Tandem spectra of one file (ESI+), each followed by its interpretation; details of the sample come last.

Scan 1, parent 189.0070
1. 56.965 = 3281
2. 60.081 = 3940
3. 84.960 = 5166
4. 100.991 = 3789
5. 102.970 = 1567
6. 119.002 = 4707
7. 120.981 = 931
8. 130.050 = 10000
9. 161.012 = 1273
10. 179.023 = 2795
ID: Likely calcium adduct ion: CaC5H9O5+. Elutes at 22 s.

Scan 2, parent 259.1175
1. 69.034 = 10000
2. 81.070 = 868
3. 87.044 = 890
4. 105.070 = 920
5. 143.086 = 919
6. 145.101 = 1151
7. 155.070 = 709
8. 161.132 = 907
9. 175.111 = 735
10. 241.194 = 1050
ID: Ion formula probably C12H19O6+. Elutes at 265 s.
Peaks: 69.034 = C4H5O+; 81.070 = C6H9+; 87.044 = C4H7O2+; 105.070 = C8H9+; 143.086 = C11H11+; 145.101 = C11H13+; 155.070 = C8H11O3+

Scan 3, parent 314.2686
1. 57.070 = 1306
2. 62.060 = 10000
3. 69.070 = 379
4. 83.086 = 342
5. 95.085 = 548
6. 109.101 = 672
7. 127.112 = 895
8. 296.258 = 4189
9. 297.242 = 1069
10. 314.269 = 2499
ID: C18H36NO3+; most likely C18H35NO3 as [M+H]+. No structure assigned. Elutes at 339 s.
Peaks: 57.070 = C4H9+; 62.060 = C2H8NO+; 95.085 = C7H11+; 109.101 = C8H13+; 127.112 = C8H15O+; 296.258 = C18H34NO2+ (H2O lost); 297.242 = C18H33O3+ (NH3 lost); 314.269 = C18H36NO3+ precursor

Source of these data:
Source given for the study: environmental samples
Acquired on: Q Exactive
Method: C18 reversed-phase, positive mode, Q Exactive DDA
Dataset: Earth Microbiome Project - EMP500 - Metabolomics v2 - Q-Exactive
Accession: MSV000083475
